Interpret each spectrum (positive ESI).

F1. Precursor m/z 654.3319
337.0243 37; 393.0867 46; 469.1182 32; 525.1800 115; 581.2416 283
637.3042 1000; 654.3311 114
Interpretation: Mass differences fit NH3 to 637.3042. [M+NH4]+ of C33H50O8P2; best candidate, uncertain: CC(C)(C)c1ccc(OP2(=O)OCC3(CO2)COP(=O)(Oc2ccc(C(C)(C)C)cc2C(C)(C)C)OC3)c(C(C)(C)C)c1. (p = 0.63). It comes off at 2.5 min.
Possible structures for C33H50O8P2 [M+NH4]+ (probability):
  CC(C)(C)c1ccc(OP2(=O)OCC3(CO2)COP(=O)(Oc2ccc(C(C)(C)C)cc2C(C)(C)C)OC3)c(C(C)(C)C)c1, p=0.63
  not listed, p=0.37

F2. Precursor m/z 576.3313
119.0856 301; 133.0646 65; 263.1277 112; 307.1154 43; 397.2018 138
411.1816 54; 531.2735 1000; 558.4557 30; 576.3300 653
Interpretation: Mass differences fit C2H7N to 531.2735. Fragments with one fitting formula: 119.0856 C9H11+. Formula candidates: C35H46NO6+ (score 0.18, explains 90%). It comes off at 2.8 min.

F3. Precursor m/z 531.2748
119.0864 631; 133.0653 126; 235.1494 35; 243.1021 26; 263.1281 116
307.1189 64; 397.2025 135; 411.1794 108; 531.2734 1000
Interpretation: Fragments with one fitting formula: 119.0864 C9H11+. Formula candidates: C33H39O6+ (score 0.11, explains 95%). It comes off at 3.0 min.

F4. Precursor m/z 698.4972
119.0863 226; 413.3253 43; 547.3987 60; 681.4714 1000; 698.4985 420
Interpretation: Mass differences fit NH3 to 681.4714. Tentative composition C42H68NO7+. (p = 0.58). It comes off at 6.1 min.
Possible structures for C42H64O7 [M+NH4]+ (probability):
  CCCCCCCCCCCCCCCCCC(=O)OCC(O)C1OC(c2ccc(C)c(C)c2)OC2COC(c3ccc(C)c(C)c3)OC21, p=0.14
  not listed, p=0.86

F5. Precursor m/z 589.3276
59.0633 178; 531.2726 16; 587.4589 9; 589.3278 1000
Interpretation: Tentative composition C35H45N2O6+. This ion alone may not settle the call. It comes off at 2.6 min.

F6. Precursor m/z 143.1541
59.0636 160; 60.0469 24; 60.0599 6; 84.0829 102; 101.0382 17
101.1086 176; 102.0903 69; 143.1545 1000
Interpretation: Mass differences fit C3H6 to 101.1086. Tentative composition C8H19N2+. This ion alone may not settle the call. It comes off at 3.6 min.

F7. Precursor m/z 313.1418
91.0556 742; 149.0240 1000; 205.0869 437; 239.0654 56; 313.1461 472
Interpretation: Likely Benzyl butyl phthalate, CCCCOC(=O)c1ccccc1C(=O)OCc1ccccc1 or a close isomer (C19H20O4, [M+H]+). (p = 0.81). It comes off at 7.6 min.
Possible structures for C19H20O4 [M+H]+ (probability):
  Benzyl butyl phthalate, CCCCOC(=O)c1ccccc1C(=O)OCc1ccccc1, p=0.45
  not listed, p=0.55

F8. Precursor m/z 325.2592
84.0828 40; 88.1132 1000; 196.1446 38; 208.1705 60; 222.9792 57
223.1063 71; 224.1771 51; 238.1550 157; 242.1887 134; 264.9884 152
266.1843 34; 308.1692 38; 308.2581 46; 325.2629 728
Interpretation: Fragments with one fitting formula: 88.1132 C5H14N+. Formula candidates: C17H33N4O2+ (score 0.17, explains 56%). It comes off at 17.6 min.

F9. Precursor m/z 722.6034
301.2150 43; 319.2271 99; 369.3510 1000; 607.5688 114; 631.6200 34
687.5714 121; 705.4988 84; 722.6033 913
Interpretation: Mass differences fit H2O + NH3 to 687.5714. Tentative composition C47H80NO4+. This scan alone may not settle the call. (p = 0.70). It comes off at 8.5 min.

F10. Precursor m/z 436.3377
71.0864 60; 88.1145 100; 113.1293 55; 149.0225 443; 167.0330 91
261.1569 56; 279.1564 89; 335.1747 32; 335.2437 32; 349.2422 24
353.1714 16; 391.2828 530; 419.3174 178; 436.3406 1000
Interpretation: Mass differences fit C2H7N to 391.2828. Likely formula C26H42O4 ([M+NH4]+, ion C26H46NO4+). This scan alone may not settle the call. (p = 0.79). It comes off at 8.0 min.

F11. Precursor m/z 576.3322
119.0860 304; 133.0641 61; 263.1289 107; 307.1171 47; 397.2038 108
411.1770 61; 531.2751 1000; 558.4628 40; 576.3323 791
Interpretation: Mass differences fit C2H7N to 531.2751. Fragments with one fitting formula: 119.0860 C9H11+. Formula candidates: C35H46NO6+ (score 0.21, explains 85%). It comes off at 2.5 min.

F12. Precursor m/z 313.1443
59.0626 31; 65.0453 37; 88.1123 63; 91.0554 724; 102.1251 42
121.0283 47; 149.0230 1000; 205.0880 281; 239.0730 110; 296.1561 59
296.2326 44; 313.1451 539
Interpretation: Likely Benzyl butyl phthalate, CCCCOC(=O)c1ccccc1C(=O)OCc1ccccc1 or a close isomer (C19H20O4, [M+H]+). (p = 0.80). It comes off at 7.9 min.
Possible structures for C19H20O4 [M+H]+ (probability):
  Benzyl butyl phthalate, CCCCOC(=O)c1ccccc1C(=O)OCc1ccccc1, p=0.44
  not listed, p=0.56

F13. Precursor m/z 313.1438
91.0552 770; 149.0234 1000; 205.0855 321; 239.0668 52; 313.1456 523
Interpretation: Likely Benzyl butyl phthalate, CCCCOC(=O)c1ccccc1C(=O)OCc1ccccc1 or a close isomer (C19H20O4, [M+H]+). (p = 0.81). It comes off at 18.2 min.
Possible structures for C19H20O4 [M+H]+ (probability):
  Benzyl butyl phthalate, CCCCOC(=O)c1ccccc1C(=O)OCc1ccccc1, p=0.45
  not listed, p=0.55

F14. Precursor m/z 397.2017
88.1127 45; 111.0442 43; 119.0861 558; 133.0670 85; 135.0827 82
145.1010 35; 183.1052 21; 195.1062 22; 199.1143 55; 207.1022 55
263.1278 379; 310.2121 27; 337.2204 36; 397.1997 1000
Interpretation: Composition C24H29O5+; not identified further. (p = 0.94). It comes off at 3.0 min.
Possible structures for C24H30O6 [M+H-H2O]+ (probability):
  Dimethyldibenzylidene sorbitol, Cc1ccc(C2OC3COC(c4ccc(C)c(C)c4)OC3C(C(O)CO)O2)cc1C, p=0.21
  Cc1ccc(C)c(C2OC3COC(c4cc(C)ccc4C)OC3C(C(O)CO)O2)c1, p=0.04
  not listed, p=0.75

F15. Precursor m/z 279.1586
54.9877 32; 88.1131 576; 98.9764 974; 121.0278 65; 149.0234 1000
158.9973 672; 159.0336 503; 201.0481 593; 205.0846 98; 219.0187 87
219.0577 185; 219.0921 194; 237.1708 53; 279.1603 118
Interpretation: Likely calcium adduct ion: CaC10H27N2O4+. (p = 0.73). It comes off at 2.9 min.

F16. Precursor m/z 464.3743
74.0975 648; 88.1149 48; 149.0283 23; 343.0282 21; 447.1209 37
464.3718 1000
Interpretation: Tentative composition C28H50NO4+. Likely class: Steroids and steroid derivatives. (p = 0.76). It comes off at 8.0 min.

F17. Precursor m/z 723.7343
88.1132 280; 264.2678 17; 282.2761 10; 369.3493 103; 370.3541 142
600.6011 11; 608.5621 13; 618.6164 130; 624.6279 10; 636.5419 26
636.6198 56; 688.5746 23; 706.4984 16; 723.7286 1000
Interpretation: Fragments with one fitting formula: 88.1132 C5H14N+. Formula candidates: C46H95N2O3+ (score 0.20, explains 56%). It comes off at 8.7 min.

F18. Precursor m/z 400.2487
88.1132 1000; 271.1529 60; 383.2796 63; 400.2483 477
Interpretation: Fragments with one fitting formula: 88.1132 C5H14N+. Formula candidates: C21H38NO4S+ (score 0.21, explains 79%). It comes off at 17.8 min.

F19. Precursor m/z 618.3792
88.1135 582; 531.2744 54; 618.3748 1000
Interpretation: Fragments with one fitting formula: 88.1135 C5H14N+. Formula candidates: C38H52NO6+ (score 0.12, explains 89%). It comes off at 2.8 min.

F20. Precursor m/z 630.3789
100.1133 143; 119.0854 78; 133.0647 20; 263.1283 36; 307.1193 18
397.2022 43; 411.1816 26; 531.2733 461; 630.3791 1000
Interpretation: Fragments with one fitting formula: 100.1133 C6H14N+. Formula candidates: C39H52NO6+ (score 0.12, explains 97%). It comes off at 3.0 min.

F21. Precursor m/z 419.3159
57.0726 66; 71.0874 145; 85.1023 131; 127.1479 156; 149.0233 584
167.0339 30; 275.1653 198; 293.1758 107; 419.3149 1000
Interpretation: Likely Diisononyl phthalate, CC(C)CCCCCCOC(=O)c1ccccc1C(=O)OCCCCCCC(C)C or a close isomer (C26H42O4, [M+H]+). (p = 0.76). It comes off at 4.6 min.
Possible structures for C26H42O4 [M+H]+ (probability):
  Diisononyl phthalate, CC(C)CCCCCCOC(=O)c1ccccc1C(=O)OCCCCCCC(C)C, p=0.76
  Bis(3,5,5-trimethylhexyl) phthalate, CC(CCOC(=O)c1ccccc1C(=O)OCCC(C)CC(C)(C)C)CC(C)(C)C, p=0.08
  not listed, p=0.16

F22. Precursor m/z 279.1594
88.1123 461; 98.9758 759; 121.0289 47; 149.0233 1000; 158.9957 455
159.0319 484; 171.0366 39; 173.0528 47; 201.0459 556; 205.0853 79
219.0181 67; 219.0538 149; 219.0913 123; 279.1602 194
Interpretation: Likely calcium adduct ion: CaC10H27N2O4+. (p = 0.73). It comes off at 3.5 min.

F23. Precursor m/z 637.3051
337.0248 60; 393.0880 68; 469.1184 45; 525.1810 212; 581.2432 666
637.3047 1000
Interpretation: Mass differences fit C4H8 to 581.2432. Tentative composition C33H51O8P2+. This ion alone may not settle the call. (p = 0.76). It comes off at 2.5 min.

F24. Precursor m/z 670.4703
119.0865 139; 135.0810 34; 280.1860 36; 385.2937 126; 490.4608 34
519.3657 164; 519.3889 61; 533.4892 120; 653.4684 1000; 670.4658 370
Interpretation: Fragments with one fitting formula: 119.0865 C9H11+. Formula candidates: C37H68NO7S+ (score 0.15, explains 88%). It comes off at 5.1 min.

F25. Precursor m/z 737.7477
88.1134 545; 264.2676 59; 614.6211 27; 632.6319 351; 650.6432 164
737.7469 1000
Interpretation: Fragments with one fitting formula: 88.1134 C5H14N+. Formula candidates: C47H97N2O3+ (score 0.36, explains 60%). It comes off at 8.9 min.

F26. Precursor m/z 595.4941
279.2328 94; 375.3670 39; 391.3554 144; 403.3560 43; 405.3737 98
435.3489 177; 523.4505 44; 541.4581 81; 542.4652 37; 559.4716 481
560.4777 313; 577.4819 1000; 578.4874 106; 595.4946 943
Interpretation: Mass differences fit 2 H2O to 559.4716. Likely formula C36H66O6 ([M+H]+, ion C36H67O6+). (p = 0.87). It comes off at 2.3 min.

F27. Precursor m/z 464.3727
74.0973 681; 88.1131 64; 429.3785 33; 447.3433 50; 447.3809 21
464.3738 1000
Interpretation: Tentative composition C28H50NO4+. This scan alone may not settle the call. (p = 0.73). It comes off at 3.9 min.

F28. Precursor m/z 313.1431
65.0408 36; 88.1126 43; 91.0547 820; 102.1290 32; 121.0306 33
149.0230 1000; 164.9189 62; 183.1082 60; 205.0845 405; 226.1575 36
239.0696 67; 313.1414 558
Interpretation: Likely Benzyl butyl phthalate, CCCCOC(=O)c1ccccc1C(=O)OCc1ccccc1 or a close isomer (C19H20O4, [M+H]+). (p = 0.81). It comes off at 17.9 min.
Possible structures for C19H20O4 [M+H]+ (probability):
  Benzyl butyl phthalate, CCCCOC(=O)c1ccccc1C(=O)OCc1ccccc1, p=0.45
  not listed, p=0.55

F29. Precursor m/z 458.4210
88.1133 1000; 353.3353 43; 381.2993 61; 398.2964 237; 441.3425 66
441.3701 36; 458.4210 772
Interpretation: Fragments with one fitting formula: 88.1133 C5H14N+. Formula candidates: C27H56NO4+ (score 0.12, explains 28%). It comes off at 3.9 min.

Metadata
Species: Homo sapiens
Sample: method: reversed-phase LC-MS, positive mode, QTOF; treatment: peak exercise; clinical group: healthy control; material: plasma
Study: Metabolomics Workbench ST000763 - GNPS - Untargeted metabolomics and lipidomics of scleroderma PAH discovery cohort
